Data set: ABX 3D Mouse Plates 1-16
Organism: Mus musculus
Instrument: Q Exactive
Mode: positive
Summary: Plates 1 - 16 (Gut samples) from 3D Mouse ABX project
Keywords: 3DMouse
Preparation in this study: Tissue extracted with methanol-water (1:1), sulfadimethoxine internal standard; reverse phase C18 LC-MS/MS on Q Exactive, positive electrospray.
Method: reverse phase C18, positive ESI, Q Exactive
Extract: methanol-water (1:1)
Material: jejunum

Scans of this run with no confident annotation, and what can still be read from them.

spec = Spectrum(spectrumId="F1", chargeState="1+", rtSec=145, precMz=741.3784, masses=np.array([70.0655, 72.0811, 74.0604, 84.0446, 84.0809, 86.0965, 87.0556, 110.0714, 116.0705, 129.1023, 136.0761, 141.1024, 169.0974, 171.0764, 183.1494, 185.0935, 195.0766, 196.0606, 203.1031, 211.1444, 212.1035, 213.0874, 216.0975, 228.1352, 230.1134, 231.0977, 241.0812, 297.1914, 302.1342, 325.1873, 326.1349, 396.2241, 440.2517, 511.2877, 512.2766, 626.3149]), heights=np.array([1000, 90, 108, 69, 35, 280, 27, 78, 147, 107, 32, 72, 135, 95, 518, 27, 171, 84, 163, 294, 71, 159, 28, 57, 162, 268, 33, 30, 111, 522, 51, 82, 267, 32, 61, 66]), annotation=["C4H8N+", "C4H10N+", "C3H8NO+", "C4H6NO+", "", "C5H12N+", "", "C5H8N3+", "C5H10NO2+", "", "", "C7H13N2O+", "C8H13N2O2+", "C7H11N2O3+", "C10H19N2O+", "", "C9H11N2O3+", "C9H10NO4+", "C8H15N2O4+", "C11H19N2O2+", "C9H14N3O3+", "C9H13N2O4+", "", "C10H18N3O3+", "C9H16N3O4+", "C9H15N2O5+", "", "", "C12H20N3O6+", "", "", "", "C20H34N5O6+", "", "C28H38N3O6+", ""])
Likely formula C32H52N8O12 ([M+H]+, ion C32H53N8O12+).
Possible structures for C32H52N8O12 [M+H]+ (probability): CC(C)CC(NC(=O)C1CCCN1C(=O)C(C)NC(=O)C(CCC(=O)O)NC(=O)C(N)C(C)O)C(=O)NC(CC(N)=O)C(=O)N1CCCC1C(=O)O (in silico), p=0.12 | something else, p=0.88

spec = Spectrum(spectrumId="F2", chargeState="1+", rtSec=146, precMz=857.4166, masses=np.array([50.9739, 68.0568, 70.0656, 72.0812, 84.0446, 84.0810, 86.0966, 102.0551, 110.0715, 120.0809, 129.1025, 141.1024, 156.0769, 159.0775, 169.0970, 171.1130, 186.1231, 187.0729, 189.1262, 199.1084, 200.1393, 227.1027, 235.1070, 249.1235, 255.1456, 268.1661, 373.9837, 423.2355, 435.1877]), heights=np.array([20, 23, 396, 97, 29, 52, 140, 26, 329, 616, 118, 133, 1000, 28, 410, 27, 26, 51, 25, 28, 114, 33, 44, 48, 145, 57, 24, 149, 42]), annotation=["", "", "C4H8N+", "C4H10N+", "", "C5H10N+", "C5H12N+", "", "C5H8N3+", "C8H10N+", "", "C7H13N2O+", "C6H10N3O2+", "", "C8H13N2O2+", "", "", "C8H7N6+", "", "", "C9H18N3O2+", "", "", "C13H17N2O3+", "C11H19N4O3+", "C13H22N3O3+", "", "", ""])
Best ion formula, uncertain: C39H57N10O12+.

spec = Spectrum(spectrumId="F3", chargeState="1+", rtSec=146, precMz=510.3036, masses=np.array([56.0500, 60.0447, 70.0655, 72.0811, 74.0603, 83.0604, 84.0446, 84.0810, 86.0966, 101.0710, 102.0551, 104.0527, 110.0714, 120.0808, 129.1022, 131.1183, 136.0759, 138.0662, 156.0767, 166.0615, 178.1340, 197.1284, 206.1295, 223.1556, 224.1586, 233.1399, 242.1501, 243.1340, 251.1503, 252.1545, 260.1609, 344.1700, 361.1987, 379.2076, 492.2968, 510.3061]), heights=np.array([39, 23, 214, 144, 30, 30, 70, 87, 365, 33, 42, 34, 1000, 46, 93, 43, 70, 82, 33, 27, 211, 40, 43, 592, 33, 28, 176, 76, 645, 43, 53, 39, 147, 45, 27, 207]), annotation=["", "", "C4H8N+", "C4H10N+", "", "", "C4H6NO+", "C5H10N+", "C5H12N+", "", "C4H8NO2+", "", "C5H8N3+", "C8H10N+", "", "C6H15N2O+", "C8H10NO+", "C6H8N3O+", "", "", "C10H16N3+", "", "C11H16N3O+", "C11H19N4O+", "", "", "C11H20N3O3+", "C11H19N2O4+", "C12H19N4O2+", "", "", "", "C17H25N6O3+", "C17H27N6O4+", "", "precursor"])
Likely formula C23H39N7O6 ([M+H]+, ion C23H40N7O6+).
